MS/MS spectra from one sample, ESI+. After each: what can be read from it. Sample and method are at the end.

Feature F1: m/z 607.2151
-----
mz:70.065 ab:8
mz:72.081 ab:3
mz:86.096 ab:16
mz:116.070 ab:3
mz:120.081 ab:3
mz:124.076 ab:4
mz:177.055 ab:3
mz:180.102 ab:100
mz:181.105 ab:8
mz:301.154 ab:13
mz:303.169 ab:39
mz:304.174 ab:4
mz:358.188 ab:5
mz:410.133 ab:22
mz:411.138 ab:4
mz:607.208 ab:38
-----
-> Low-mass fragments fit 86.096 C5H12N+, 70.065 C4H8N+. Possible markers: 86.096 (leucine or isoleucine immonium). RT = 3.5 min

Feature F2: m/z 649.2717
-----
mz:70.065 ab:16 = C4H8N+
mz:72.081 ab:13 = C4H10N+
mz:86.096 ab:52 = C5H12N+
mz:89.060 ab:14
mz:116.071 ab:7 = C5H10NO2+
mz:120.081 ab:13 = C8H10N+
mz:140.068 ab:13
mz:145.028 ab:13 = C9H5O2+
mz:155.070 ab:6 = C8H11O3+
mz:167.070 ab:41 = C9H11O3+
mz:177.055 ab:48 = C10H9O3+
mz:191.070 ab:6 = C11H11O3+
mz:201.054 ab:100 = C12H9O3+
mz:202.058 ab:6
mz:213.055 ab:41 = C13H9O3+
mz:231.065 ab:18 = C13H11O4+
mz:232.068 ab:6
mz:303.064 ab:36 = C19H11O4+
mz:304.069 ab:7
mz:307.096 ab:6 = C19H15O4+
mz:320.067 ab:14 = C19H12O5+•
mz:335.091 ab:73 = C20H15O5+
mz:336.095 ab:17
mz:355.118 ab:22 = C20H19O6+
mz:367.118 ab:97 = C21H19O6+
mz:368.121 ab:25
mz:385.127 ab:15 = C21H21O7+
mz:473.224 ab:13 = C32H29N2O2+ (loss of C3H12O8)
-----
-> Likely formula C35H40N2O10 ([M+H]+, ion C35H41N2O10+). RT = 3.5 min.
Ranked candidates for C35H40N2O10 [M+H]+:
- COc1cc(C=CC(=O)NCCCCNC(=O)C=Cc2cc(OC)c3c(c2)C(CO)C(c2cc(OC)c(O)c(OC)c2)O3)ccc1O (in silico) 0.10
- none of these 0.90

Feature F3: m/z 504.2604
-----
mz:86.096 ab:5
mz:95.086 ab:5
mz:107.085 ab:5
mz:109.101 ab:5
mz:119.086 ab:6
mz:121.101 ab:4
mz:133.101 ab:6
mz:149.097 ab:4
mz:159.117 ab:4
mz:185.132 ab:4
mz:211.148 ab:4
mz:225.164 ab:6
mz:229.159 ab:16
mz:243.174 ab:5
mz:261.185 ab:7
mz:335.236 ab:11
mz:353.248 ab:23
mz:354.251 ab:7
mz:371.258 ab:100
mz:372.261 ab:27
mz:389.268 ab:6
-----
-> The ion is C24H42NO8S+. RT = 3.5 min

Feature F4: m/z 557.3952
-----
mz:59.050 ab:9 = C3H7O+
mz:70.065 ab:6 = C4H8N+
mz:72.081 ab:13 = C4H10N+
mz:81.070 ab:3 = C6H9+
mz:86.097 ab:9 = C5H12N+
mz:98.984 ab:3
mz:109.101 ab:2 = C8H13+
mz:116.071 ab:7 = C5H10NO2+
mz:120.081 ab:2 = C8H10N+
mz:126.091 ab:7 = C7H12NO+
mz:128.107 ab:3 = C7H14NO+
mz:131.070 ab:8 = C6H11O3+
mz:147.117 ab:2 = C11H15+
mz:154.087 ab:3 = C8H12NO2+
mz:154.123 ab:3 = C9H16NO+
mz:177.055 ab:8 = C10H9O3+
mz:261.036 ab:2
mz:263.139 ab:6 = C14H19N2O3+
mz:267.170 ab:5 = C14H23N2O3+
mz:295.162 ab:3
mz:373.277 ab:2
mz:444.349 ab:6 = C28H46NO3+ (loss of C5H7NO2)
mz:462.357 ab:12 = C28H48NO4+ (loss of C5H5NO)
mz:463.362 ab:3
mz:521.373 ab:2 = C33H49N2O3+ (loss of 2 H2O)
mz:539.386 ab:6 = C33H51N2O4+ (loss of H2O)
mz:540.391 ab:3
mz:557.395 ab:100 = precursor
-----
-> Tentative composition C33H53N2O5+. RT = 3.6 min

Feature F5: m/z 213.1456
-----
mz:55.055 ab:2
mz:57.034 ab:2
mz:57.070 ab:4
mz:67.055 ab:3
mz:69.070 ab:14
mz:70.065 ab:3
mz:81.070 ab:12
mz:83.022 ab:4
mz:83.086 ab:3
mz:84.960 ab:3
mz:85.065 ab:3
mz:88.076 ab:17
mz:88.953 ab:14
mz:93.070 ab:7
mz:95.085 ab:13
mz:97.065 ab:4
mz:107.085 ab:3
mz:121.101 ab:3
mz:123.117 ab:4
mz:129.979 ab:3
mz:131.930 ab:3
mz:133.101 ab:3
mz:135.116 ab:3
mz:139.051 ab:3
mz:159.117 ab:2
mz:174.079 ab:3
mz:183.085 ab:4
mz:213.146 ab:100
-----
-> Low-mass fragments fit 57.070 C4H9+. RT = 3.5 min

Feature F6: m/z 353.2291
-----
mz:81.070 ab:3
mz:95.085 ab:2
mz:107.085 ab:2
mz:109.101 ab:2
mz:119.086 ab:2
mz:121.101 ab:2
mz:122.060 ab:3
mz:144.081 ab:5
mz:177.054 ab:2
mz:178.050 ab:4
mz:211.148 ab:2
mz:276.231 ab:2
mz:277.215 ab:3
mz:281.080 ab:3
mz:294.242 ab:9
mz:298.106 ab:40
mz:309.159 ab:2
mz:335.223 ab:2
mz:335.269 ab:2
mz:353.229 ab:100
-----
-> Tentative composition C18H34NaO5+. RT = 3.5 min

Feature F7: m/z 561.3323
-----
mz:70.065 ab:8 = C4H8N+
mz:86.097 ab:19 = C5H12N+
mz:100.076 ab:6 = C5H10NO+
mz:116.071 ab:19 = C5H10NO2+
mz:120.081 ab:6 = C8H10N+
mz:145.029 ab:10 = C9H5O2+
mz:177.055 ab:37 = C10H9O3+
mz:192.102 ab:100 = C11H14NO2+
mz:193.105 ab:12
mz:229.154 ab:12 = C11H21N2O3+
mz:305.185 ab:31 = C17H25N2O3+
mz:306.188 ab:6
mz:333.181 ab:27 = C18H25N2O4+
mz:334.184 ab:3
-----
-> Tentative composition C29H45N4O7+. RT = 3.5 min

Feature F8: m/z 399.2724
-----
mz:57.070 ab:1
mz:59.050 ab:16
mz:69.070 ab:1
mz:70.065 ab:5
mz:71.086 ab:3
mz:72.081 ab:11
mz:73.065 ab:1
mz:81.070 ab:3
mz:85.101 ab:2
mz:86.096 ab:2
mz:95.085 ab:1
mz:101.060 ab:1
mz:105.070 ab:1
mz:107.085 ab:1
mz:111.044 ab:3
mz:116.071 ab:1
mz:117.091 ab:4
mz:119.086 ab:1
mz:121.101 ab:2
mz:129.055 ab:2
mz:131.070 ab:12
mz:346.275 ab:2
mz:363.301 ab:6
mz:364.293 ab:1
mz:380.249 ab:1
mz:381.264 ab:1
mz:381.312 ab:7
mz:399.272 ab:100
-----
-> Low-mass fragments fit 121.101 C9H13+, 119.086 C9H11+, 116.071 C5H10NO2+, 107.085 C8H11+, 105.070 C8H9+, 95.085 C7H11+, 86.096 C5H12N+, 85.101 C6H13+, 81.070 C6H9+, 72.081 C4H10N+, 71.086 C5H11+, 70.065 C4H8N+, 69.070 C5H9+, 59.050 C3H7O+, 57.070 C4H9+. Possible markers: 86.096 (leucine or isoleucine immonium), 70.065 (proline immonium). RT = 3.5 min

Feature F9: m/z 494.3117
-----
mz:67.055 ab:30 = C5H7+
mz:81.070 ab:25 = C6H9+
mz:93.070 ab:14 = C7H9+
mz:95.086 ab:25 = C7H11+
mz:107.086 ab:15 = C8H11+
mz:109.101 ab:21 = C8H13+
mz:121.101 ab:17 = C9H13+
mz:134.060 ab:15 = C8H8NO+
mz:136.076 ab:30 = C8H10NO+
mz:151.111 ab:20 = C10H15O+
mz:161.060 ab:14 = C10H9O2+
mz:165.054 ab:38 = C9H9O3+
mz:173.117 ab:15 = C9H17O3+
mz:182.081 ab:35 = C9H12NO3+
mz:245.154 ab:61 = C16H21O2+
mz:258.185 ab:50 = C17H24NO+
mz:277.216 ab:39 = C18H29O2+
mz:287.164 ab:100 = C18H23O3+
mz:288.167 ab:20
mz:304.190 ab:62 = C18H26NO3+ (loss of C9H18O4)
mz:305.193 ab:16
mz:312.195 ab:61 = C17H28O5+•
mz:313.178 ab:15
mz:330.207 ab:32 = C20H28NO3+ (loss of C7H16O4)
mz:376.212 ab:37 = C21H30NO5+ (loss of C6H14O2)
mz:395.261 ab:15
mz:412.284 ab:20 = C26H38NO3+ (loss of CH6O4)
mz:430.294 ab:16 = C26H40NO4+ (loss of CH2O2 + H2O)
-----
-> Likely formula C27H43NO7 ([M+H]+, ion C27H44NO7+). RT = 3.6 min

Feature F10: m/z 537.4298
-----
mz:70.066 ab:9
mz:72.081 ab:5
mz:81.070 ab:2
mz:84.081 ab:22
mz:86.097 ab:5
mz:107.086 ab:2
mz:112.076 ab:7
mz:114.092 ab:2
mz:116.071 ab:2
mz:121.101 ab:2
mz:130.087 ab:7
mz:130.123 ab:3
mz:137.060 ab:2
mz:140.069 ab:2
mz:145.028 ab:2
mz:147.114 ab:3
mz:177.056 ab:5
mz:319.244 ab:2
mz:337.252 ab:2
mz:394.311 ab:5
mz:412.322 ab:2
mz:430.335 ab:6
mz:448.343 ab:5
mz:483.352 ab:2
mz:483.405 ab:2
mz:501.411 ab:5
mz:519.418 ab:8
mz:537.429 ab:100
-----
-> Precursor loses H2O to 519.418, 2 H2O to 501.411. Low-mass fragments fit 130.087 C6H12NO2+, 121.101 C9H13+, 116.071 C5H10NO2+, 114.092 C6H12NO+, 112.076 C6H10NO+, 107.086 C8H11+, 86.097 C5H12N+, 84.081 C5H10N+, 81.070 C6H9+, 72.081 C4H10N+, 70.066 C4H8N+. Possible markers: 86.097 (leucine or isoleucine immonium), 84.081 (lysine or pipecolate immonium), 70.066 (proline immonium). RT = 3.5 min

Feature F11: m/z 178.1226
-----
mz:58.066 ab:20 = C3H8N+ (loss of C8H8O)
mz:59.073 ab:2
mz:91.054 ab:10 = C7H7+ (loss of C4H9NO)
mz:117.033 ab:5
mz:119.049 ab:48 = C8H7O+ (loss of C3H9N)
mz:120.052 ab:4
mz:145.028 ab:14
mz:146.032 ab:2
mz:147.044 ab:3
mz:149.060 ab:2
mz:178.123 ab:100 = precursor
-----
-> The ion is C11H16NO+. This scan alone may not settle the call. RT = 3.5 min.
Ranked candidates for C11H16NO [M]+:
- (2-formylphenyl)methyl-trimethylazanium, C[N+](C)(C)Cc1ccccc1C=O 0.28
- trimethyl(phenacyl)azanium, C[N+](C)(C)CC(=O)c1ccccc1 0.16
- (3-formylphenyl)methyl-trimethylazanium, C[N+](C)(C)Cc1cccc(C=O)c1 0.10
- none of these 0.46

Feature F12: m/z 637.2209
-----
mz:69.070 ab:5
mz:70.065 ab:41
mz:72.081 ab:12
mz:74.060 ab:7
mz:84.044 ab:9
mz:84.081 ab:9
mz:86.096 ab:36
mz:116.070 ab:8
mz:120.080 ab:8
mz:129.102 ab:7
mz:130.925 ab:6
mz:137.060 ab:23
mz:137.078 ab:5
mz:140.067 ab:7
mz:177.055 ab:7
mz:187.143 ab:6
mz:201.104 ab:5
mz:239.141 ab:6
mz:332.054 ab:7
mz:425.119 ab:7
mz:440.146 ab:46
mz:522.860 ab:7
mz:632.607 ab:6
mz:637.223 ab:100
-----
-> Low-mass fragments fit 120.080 C8H10N+, 116.070 C5H10NO2+, 86.096 C5H12N+, 84.081 C5H10N+, 84.044 C4H6NO+, 74.060 C3H8NO+, 72.081 C4H10N+, 70.065 C4H8N+, 69.070 C5H9+. Possible markers: 120.080 (phenylalanine immonium), 86.096 (leucine or isoleucine immonium), 84.081 (lysine or pipecolate immonium). RT = 3.4 min

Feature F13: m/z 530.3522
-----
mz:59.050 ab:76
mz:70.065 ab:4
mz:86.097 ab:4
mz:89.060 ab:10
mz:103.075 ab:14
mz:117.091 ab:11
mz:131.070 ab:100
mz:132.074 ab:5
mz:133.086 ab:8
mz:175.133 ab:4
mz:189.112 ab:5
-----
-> Candidate ion formulas, none certain: C24H52NO11+ 0.28; C28H52NO6S+ 0.14. Low-mass fragments fit 89.060 C4H9O2+, 59.050 C3H7O+. RT = 3.5 min

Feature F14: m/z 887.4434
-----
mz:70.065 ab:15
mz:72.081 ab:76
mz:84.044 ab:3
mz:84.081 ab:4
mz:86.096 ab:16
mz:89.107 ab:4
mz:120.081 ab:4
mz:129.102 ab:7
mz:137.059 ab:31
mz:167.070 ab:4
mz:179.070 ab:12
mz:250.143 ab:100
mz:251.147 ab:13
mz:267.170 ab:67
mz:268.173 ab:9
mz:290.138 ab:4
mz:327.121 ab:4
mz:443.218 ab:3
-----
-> Low-mass fragments fit 86.096 C5H12N+, 72.081 C4H10N+, 70.065 C4H8N+. Possible markers: 86.096 (leucine or isoleucine immonium). RT = 3.5 min

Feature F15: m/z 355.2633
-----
mz:81.070 ab:24 = C6H9+
mz:93.070 ab:15 = C7H9+
mz:95.085 ab:26 = C7H11+
mz:105.070 ab:18 = C8H9+
mz:107.085 ab:26 = C8H11+
mz:109.101 ab:14 = C8H13+
mz:119.086 ab:17 = C9H11+
mz:121.101 ab:16 = C9H13+
mz:123.117 ab:10 = C9H15+
mz:131.086 ab:13 = C10H11+
mz:133.101 ab:18 = C10H13+
mz:135.117 ab:14 = C10H15+
mz:145.101 ab:18 = C11H13+
mz:147.117 ab:14 = C11H15+
mz:157.101 ab:9 = C12H13+ (loss of C12H22O2)
mz:159.117 ab:25 = C12H15+ (loss of C12H20O2)
mz:161.132 ab:19 = C12H17+ (loss of C12H18O2)
mz:171.116 ab:10 = C13H15+ (loss of C11H20O2)
mz:173.132 ab:12 = C13H17+ (loss of C11H18O2)
mz:213.163 ab:24 = C16H21+ (loss of C8H14O2)
mz:243.088 ab:10
mz:244.095 ab:14
mz:257.103 ab:13
mz:259.118 ab:58
mz:260.121 ab:11
mz:305.069 ab:70
mz:306.073 ab:13
mz:355.264 ab:100 = precursor
-----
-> Tentative composition C24H35O2+. RT = 3.5 min

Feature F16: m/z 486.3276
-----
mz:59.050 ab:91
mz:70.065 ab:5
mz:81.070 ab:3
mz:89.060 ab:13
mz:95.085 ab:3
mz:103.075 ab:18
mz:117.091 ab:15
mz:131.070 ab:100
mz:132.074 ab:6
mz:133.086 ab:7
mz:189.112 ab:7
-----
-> Candidate ion formulas, none certain: C22H48NO10+ 0.17. Low-mass fragments fit 89.060 C4H9O2+, 59.050 C3H7O+. RT = 3.5 min

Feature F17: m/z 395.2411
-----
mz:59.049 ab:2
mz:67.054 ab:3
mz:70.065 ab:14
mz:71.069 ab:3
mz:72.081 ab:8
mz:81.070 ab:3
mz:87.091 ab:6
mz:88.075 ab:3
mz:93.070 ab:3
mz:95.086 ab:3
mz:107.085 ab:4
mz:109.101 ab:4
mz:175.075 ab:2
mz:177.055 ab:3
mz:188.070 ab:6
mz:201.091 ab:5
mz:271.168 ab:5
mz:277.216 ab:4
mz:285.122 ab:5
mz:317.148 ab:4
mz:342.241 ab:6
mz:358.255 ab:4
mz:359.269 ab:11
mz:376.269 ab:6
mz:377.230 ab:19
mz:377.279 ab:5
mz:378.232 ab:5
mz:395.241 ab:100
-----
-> Precursor loses H2O to 377.230. Low-mass fragments fit 109.101 C8H13+, 107.085 C8H11+, 95.086 C7H11+, 93.070 C7H9+, 88.075 C4H10NO+, 87.091 C4H11N2+, 81.070 C6H9+, 72.081 C4H10N+, 70.065 C4H8N+, 67.054 C5H7+, 59.049 C3H7O+. Possible markers: 70.065 (proline immonium). RT = 3.5 min

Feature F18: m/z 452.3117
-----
mz:69.070 ab:2
mz:70.065 ab:2
mz:81.070 ab:2
mz:83.060 ab:3 = C4H7N2+
mz:84.081 ab:3 = C5H10N+
mz:86.096 ab:3 = C5H12N+
mz:93.070 ab:2
mz:95.060 ab:6 = C5H7N2+
mz:95.086 ab:4 = C7H11+
mz:97.101 ab:2
mz:109.101 ab:2
mz:110.071 ab:48 = C5H8N3+
mz:112.087 ab:5 = C5H10N3+
mz:121.101 ab:3 = C9H13+
mz:156.077 ab:27 = C6H10N3O2+
mz:249.184 ab:6 = C16H25O2+
mz:406.306 ab:17 = C23H40N3O3+ (loss of CH2O2)
mz:407.308 ab:4
mz:435.281 ab:1
mz:452.312 ab:100 = precursor
-----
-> Likely formula C24H41N3O5 ([M+H]+, ion C24H42N3O5+). Likely class: Carboxylic acids and derivatives. RT = 3.5 min.
Ranked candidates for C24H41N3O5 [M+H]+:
- O=C(O)CCCCCCCCCCCCCCCCC(=O)NC(Cc1cnc[nH]1)C(=O)O (in silico) 0.09
- O=C(CCCCCCCC1OC1CCCCCCCCO)NC(Cc1cnc[nH]1)C(=O)O (in silico) 0.05
- none of these 0.86

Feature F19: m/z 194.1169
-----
mz:58.066 ab:16 = C3H8N+ (loss of C8H8O2)
mz:59.050 ab:3 = C3H7O+ (loss of C8H9NO)
mz:67.055 ab:2 = C5H7+ (loss of C6H9NO2)
mz:79.055 ab:2
mz:81.070 ab:3 = C6H9+ (loss of C5H7NO2)
mz:89.060 ab:6
mz:91.054 ab:2
mz:93.070 ab:3 = C7H9+ (loss of C4H7NO2)
mz:95.086 ab:2
mz:105.070 ab:3 = C8H9+ (loss of C3H7NO2)
mz:107.049 ab:3 = C7H7O+ (loss of C4H9NO)
mz:107.085 ab:2
mz:117.033 ab:2
mz:121.101 ab:2
mz:133.065 ab:2
mz:133.101 ab:2 = C10H13+ (loss of CH3NO2)
mz:135.044 ab:48 = C8H7O2+ (loss of C3H9N)
mz:135.117 ab:5 = C10H15+ (loss of CHNO2)
mz:136.047 ab:5
mz:138.066 ab:3
mz:145.028 ab:12
mz:149.059 ab:2 = C9H9O2+ (loss of C2H7N)
mz:161.060 ab:2
mz:170.972 ab:2
mz:177.054 ab:17
mz:194.117 ab:100 = precursor
-----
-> Tentative composition C11H16NO2+. RT = 3.5 min.
Ranked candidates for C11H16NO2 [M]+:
- (4-carboxyphenyl)methyl-trimethylazanium, C[N+](C)(C)Cc1ccc(C(=O)O)cc1 0.16
- none of these 0.84

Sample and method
Sample origin: Mus musculus
Instrument: Q Exactive
Study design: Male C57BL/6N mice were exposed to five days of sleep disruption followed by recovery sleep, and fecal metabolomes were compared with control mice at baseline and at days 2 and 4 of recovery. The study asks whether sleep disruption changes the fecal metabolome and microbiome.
Strain: C57BL/6N
Material: feces
Method: C18 UHPLC, Q Exactive, positive mode
Dataset: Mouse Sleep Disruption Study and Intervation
Keywords: Sleep Disruption
